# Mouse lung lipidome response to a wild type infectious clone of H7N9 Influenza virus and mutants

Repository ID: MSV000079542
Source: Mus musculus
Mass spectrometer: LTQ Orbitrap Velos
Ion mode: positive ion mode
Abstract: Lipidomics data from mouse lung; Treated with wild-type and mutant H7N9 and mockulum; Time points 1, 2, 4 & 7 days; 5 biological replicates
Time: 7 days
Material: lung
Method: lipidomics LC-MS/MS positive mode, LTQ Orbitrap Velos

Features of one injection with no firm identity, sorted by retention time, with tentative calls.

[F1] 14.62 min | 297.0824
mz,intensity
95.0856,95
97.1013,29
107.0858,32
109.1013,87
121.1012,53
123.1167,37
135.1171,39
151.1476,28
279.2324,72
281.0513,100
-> Likely siloxane background ion. This scan alone may not settle the call. Confidence 0.93.

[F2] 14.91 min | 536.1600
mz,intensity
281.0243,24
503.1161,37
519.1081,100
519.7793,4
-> Likely siloxane background ion. This scan alone may not settle the call. Confidence 0.87.

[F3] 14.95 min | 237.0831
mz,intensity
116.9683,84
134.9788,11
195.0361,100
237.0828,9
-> Likely calcium adduct ion: CaC8H21O3S+. Confidence 0.93.

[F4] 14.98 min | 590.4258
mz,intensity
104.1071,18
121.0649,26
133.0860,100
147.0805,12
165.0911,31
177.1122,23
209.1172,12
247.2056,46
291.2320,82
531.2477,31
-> Tentatively CCCCCCCCCc1ccc(OCCOCCOCCOCCOCCOCCOCCOCCO)cc1 or a related isomer (C31H56O9, [M+NH4]+). Class: Phenol ethers. Confidence 0.52.
Possible structures for C31H56O9 [M+NH4]+ (probability): CCCCCCCCCc1ccc(OCCOCCOCCOCCOCCOCCOCCOCCO)cc1 0.24 | CCCCCCC(C)(C)c1ccc(OCCOCCOCCOCCOCCOCCOCCOCCO)cc1 0.08 | CCCCC(CCCC)c1ccc(OCCOCCOCCOCCOCCOCCOCCOCCO)cc1 0.04 | CCC(C)CCC(CC)c1ccc(OCCOCCOCCOCCOCCOCCOCCOCCO)cc1 0.04 | none of these 0.60
Assigned peaks: 291.2320 C19H31O2+ | 247.2056 C17H27O+ | 209.1172 C12H17O3+ | 165.0911 C10H13O2+ | 147.0805 C10H11O+ | 121.0649 C8H9O+

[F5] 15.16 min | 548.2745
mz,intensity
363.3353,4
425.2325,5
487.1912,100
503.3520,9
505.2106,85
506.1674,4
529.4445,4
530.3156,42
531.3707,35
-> Ion formula C27H44NNaO7P+; adduct and structure open. This scan alone may not settle the call. Much of the strong signal is not assigned to this ion.

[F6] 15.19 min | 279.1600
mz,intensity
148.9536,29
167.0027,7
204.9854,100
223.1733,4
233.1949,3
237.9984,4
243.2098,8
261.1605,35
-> Ion formula C16H23O4+; adduct and structure open. This scan alone may not settle the call. Much of the strong signal is not assigned to this ion.

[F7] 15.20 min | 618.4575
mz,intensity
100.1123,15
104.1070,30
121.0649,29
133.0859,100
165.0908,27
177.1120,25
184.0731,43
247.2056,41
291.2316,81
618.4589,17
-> Low-mass fragments fit 133.0859 C6H13O3+, 121.0649 C8H9O+, 104.1070 C5H14NO+, 100.1123 C6H14N+. No confident formula. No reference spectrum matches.

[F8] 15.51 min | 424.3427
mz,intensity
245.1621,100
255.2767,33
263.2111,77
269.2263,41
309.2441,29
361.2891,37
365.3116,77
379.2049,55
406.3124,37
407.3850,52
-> No confident formula. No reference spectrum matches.

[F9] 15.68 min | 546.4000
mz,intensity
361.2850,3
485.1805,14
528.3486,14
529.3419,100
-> Ion formula C29H56NO8+; adduct and structure open. This scan alone may not settle the call. Much of the strong signal is not assigned to this ion.

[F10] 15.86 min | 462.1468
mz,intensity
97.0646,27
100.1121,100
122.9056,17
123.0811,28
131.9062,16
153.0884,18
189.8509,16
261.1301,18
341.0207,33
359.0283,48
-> Likely siloxane background ion. Confidence 0.95.

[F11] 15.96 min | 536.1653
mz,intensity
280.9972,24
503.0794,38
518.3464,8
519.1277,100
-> Likely siloxane background ion. This scan alone may not settle the call. Confidence 0.93.

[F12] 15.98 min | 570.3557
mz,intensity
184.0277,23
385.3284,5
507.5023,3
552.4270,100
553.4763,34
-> Ion formula C30H53NO7P+; adduct and structure open. This scan alone may not settle the call. Much of the strong signal is not assigned to this ion.

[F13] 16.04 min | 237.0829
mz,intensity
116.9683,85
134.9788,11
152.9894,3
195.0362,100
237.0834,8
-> Likely calcium adduct ion: CaC8H21O3S+. Confidence 0.93.

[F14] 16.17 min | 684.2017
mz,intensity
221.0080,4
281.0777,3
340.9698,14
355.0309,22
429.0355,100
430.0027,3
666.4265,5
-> Likely siloxane background ion. This scan alone may not settle the call. Confidence 0.93.

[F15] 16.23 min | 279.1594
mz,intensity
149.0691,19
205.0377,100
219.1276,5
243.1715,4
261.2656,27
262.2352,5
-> Ion formula probably C16H23O4+. This scan alone may not settle the call. Much of the strong signal is not assigned to this ion.

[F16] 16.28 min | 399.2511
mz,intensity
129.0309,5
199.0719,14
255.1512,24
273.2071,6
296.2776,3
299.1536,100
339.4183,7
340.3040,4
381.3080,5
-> Ion formula C18H40O7P+; adduct and structure open. This scan alone may not settle the call. Much of the strong signal is not assigned to this ion.

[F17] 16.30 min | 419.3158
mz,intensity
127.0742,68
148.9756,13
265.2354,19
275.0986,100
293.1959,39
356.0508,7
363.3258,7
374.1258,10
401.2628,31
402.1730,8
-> Ion formula probably C26H43O4+. This scan alone may not settle the call. Much of the strong signal is not assigned to this ion.

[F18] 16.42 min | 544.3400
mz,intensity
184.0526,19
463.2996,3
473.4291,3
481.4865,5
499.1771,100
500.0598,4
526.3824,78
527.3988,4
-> Ion formula probably C28H51NO7P+. Much of the strong signal is not assigned to this ion.

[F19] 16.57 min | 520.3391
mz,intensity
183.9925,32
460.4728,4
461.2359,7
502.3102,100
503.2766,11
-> Ion formula C26H51NO7P+; adduct and structure open. This scan alone may not settle the call.

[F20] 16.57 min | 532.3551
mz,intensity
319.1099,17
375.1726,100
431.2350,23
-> Candidate ion formulas, none certain: C31H51NO4P+ (100% of fragment height). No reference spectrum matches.

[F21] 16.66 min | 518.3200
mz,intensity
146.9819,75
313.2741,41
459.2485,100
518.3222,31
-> Ion C24H50NNaO7P+, likely [M+Na]+ of C24H50NO7P; structure open. Class: Glycerophospholipids. Confidence 1.00.
Assigned peaks: 518.3222 precursor | 459.2485 C21H41NaO7P+ loss of C3H9N | 313.2741 C19H37O3+ | 146.9819 C2H5NaO4P+

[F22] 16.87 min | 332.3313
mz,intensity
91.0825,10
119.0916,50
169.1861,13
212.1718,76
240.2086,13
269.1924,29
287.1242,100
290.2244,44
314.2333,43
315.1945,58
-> Ion formula probably C23H42N+. This scan alone may not settle the call. Much of the strong signal is not assigned to this ion.

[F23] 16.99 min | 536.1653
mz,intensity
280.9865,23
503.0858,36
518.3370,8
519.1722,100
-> Likely siloxane background ion. This scan alone may not settle the call. Confidence 0.93.

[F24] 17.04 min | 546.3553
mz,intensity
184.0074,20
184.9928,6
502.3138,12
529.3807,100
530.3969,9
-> Ion formula C28H53NO7P+; adduct and structure open. This scan alone may not settle the call. Much of the strong signal is not assigned to this ion.

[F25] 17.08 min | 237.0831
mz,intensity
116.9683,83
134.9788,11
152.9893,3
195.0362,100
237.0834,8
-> Likely calcium adduct ion: CaC8H21O3S+. Confidence 0.93.

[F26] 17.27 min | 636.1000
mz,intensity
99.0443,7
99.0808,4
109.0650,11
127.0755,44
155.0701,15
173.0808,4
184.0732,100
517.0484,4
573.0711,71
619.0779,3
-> Low-mass fragments fit 127.0755 C7H11O2+, 109.0650 C7H9O+, 99.0443 C5H7O2+. No confident formula. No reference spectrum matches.

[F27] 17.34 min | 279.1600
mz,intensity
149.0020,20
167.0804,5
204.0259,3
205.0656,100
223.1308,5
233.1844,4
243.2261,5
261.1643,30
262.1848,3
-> Ion formula probably C16H23O4+. This scan alone may not settle the call. Much of the strong signal is not assigned to this ion.

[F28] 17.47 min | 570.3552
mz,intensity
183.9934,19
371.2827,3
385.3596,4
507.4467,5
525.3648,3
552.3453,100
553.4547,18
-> Probably LPC 22:5, C30H52NO7P, as [M+H]+. This scan alone may not settle the call. Confidence 0.80.
Assigned peaks: 552.3453 C30H51NO6P+ loss of H2O

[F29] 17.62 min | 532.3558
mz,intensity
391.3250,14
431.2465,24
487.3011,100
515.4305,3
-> Candidate ion formulas, none certain: C38H46NO+ (60% of fragment height); C30H50N3O3S+ (64% of fragment height). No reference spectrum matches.

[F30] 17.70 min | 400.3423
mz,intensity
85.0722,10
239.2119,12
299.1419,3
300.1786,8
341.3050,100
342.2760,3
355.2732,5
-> Ion formula probably C23H46NO4+. Confidence 0.76.
Assigned peaks: 341.3050 C21H41O3+ loss of C2H5NO

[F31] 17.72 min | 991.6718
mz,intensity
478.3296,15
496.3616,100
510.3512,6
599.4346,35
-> Ion formula C48H101N2O14P2+; adduct and structure open. This scan alone may not settle the call. Confidence 0.97.
Assigned peaks: 478.3296 C24H49NO6P+

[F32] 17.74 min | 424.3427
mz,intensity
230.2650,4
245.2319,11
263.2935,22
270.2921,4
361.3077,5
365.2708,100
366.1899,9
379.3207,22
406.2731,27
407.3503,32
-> Ion formula probably C25H46NO4+.

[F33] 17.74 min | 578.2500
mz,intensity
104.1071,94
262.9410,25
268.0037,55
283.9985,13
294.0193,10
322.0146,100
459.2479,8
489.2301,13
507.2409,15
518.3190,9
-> Low-mass fragments fit 104.1071 C5H14NO+. No confident formula. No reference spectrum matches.

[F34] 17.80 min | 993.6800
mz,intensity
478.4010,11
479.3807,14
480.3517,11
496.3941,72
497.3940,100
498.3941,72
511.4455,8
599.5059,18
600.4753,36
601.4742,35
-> Ion formula probably C48H101N2O14P2+. What was isolated is the M+2 isotope of that ion. Confidence 0.72.
